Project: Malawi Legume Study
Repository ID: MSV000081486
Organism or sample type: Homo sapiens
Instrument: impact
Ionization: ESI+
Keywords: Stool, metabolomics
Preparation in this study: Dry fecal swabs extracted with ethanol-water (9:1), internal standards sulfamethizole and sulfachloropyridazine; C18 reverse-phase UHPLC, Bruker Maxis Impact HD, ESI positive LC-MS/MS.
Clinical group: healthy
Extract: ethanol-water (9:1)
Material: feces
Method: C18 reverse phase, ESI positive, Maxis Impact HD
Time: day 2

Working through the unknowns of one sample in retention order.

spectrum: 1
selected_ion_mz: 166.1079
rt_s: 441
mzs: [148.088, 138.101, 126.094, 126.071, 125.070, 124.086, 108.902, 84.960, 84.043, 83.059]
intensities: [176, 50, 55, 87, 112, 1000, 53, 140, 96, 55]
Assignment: Unknown.

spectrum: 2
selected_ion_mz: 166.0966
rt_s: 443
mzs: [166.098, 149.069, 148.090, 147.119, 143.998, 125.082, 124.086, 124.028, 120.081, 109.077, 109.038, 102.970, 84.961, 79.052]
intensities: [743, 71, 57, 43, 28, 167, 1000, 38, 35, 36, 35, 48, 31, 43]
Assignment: Ion formula probably C8H12N3O+. A better scan would help confirm this.

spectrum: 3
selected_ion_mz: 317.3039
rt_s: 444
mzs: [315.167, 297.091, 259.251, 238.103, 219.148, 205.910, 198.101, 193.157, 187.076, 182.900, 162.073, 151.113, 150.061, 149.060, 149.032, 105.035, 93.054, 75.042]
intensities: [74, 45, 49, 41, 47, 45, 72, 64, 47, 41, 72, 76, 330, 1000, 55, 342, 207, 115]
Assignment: Ion formula C19H41O3+; adduct and structure open. A better scan would help confirm this.

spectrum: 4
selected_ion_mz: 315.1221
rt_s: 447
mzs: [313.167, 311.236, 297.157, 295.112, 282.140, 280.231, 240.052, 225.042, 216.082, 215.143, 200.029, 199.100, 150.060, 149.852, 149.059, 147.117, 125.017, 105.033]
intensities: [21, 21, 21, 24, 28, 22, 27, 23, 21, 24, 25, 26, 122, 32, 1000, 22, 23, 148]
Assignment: Likely Diethylene glycol dibenzoate, O=C(OCCOCCOC(=O)c1ccccc1)c1ccccc1 (C18H18O5, [M+H]+). A better scan would help confirm this.
Candidates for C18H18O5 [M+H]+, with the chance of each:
Diethylene glycol dibenzoate, O=C(OCCOCCOC(=O)c1ccccc1)c1ccccc1 (83%)
not listed (17%)

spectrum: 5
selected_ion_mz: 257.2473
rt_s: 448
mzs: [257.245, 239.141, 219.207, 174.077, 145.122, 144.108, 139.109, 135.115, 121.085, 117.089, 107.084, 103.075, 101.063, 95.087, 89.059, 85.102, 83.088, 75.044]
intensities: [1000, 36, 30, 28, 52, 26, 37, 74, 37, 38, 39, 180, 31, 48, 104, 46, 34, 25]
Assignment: By mass alone: 89.059 C4H9O2+, 85.102 C6H13+, 75.044 C3H7O2+.

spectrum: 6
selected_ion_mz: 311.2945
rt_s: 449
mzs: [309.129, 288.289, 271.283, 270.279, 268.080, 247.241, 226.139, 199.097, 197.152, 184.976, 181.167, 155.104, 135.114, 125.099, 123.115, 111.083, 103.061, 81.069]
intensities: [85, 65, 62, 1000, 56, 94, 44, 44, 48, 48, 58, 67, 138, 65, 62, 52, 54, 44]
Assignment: Ion formula probably C20H39O2+. Some main peaks are unassigned, so the spectrum may be mixed.

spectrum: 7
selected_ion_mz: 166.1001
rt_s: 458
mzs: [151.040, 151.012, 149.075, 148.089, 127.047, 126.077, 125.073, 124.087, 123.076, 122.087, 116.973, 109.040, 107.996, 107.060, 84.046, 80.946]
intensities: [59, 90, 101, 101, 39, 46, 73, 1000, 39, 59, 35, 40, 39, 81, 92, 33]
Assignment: Mass differences fit H2O to 148.089. By mass alone: 84.046 C4H6NO+.

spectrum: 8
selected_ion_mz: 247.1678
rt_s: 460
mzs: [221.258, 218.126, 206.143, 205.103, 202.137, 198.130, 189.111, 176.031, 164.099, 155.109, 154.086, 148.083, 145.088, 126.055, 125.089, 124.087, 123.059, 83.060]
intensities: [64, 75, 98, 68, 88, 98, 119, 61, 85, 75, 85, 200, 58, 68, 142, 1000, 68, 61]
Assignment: Ion formula probably C12H19N6+. A better scan would help confirm this.

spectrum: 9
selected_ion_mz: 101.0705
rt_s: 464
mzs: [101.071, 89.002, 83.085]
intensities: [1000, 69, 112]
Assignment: Ion formula probably C4H9N2O+. A better scan would help confirm this.

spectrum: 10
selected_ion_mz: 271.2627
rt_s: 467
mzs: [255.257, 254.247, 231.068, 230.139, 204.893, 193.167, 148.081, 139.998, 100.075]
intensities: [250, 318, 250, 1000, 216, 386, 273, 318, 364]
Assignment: Ion formula C17H35O2+; adduct and structure open. A better scan would help confirm this.

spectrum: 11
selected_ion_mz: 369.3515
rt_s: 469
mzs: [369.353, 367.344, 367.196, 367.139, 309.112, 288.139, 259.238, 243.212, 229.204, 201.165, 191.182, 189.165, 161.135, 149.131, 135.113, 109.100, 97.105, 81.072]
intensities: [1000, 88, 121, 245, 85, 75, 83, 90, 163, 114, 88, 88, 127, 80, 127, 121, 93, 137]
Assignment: Ion formula C27H45+; adduct and structure open. A better scan would help confirm this.

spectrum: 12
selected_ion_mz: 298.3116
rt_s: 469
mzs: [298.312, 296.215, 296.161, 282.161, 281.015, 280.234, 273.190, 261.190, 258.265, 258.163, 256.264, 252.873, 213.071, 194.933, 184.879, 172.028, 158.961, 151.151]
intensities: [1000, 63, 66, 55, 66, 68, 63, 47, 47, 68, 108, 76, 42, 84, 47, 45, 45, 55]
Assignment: Ion formula probably C19H40NO+. A better scan would help confirm this.

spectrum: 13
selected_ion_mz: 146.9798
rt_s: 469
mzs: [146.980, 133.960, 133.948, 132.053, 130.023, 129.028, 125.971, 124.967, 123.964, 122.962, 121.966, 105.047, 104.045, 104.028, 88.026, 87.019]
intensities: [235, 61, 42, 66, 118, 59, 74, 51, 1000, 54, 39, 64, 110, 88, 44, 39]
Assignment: Likely inorganic or metal-containing ion.

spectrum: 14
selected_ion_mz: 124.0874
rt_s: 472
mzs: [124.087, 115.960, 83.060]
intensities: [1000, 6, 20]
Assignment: Ion formula probably C6H10N3+.

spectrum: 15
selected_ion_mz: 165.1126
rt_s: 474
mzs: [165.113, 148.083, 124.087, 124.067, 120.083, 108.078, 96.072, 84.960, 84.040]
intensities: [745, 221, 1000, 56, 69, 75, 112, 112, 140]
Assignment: Ranked ion formulas (unconfirmed): C8H13N4+ (30% of fragment height).
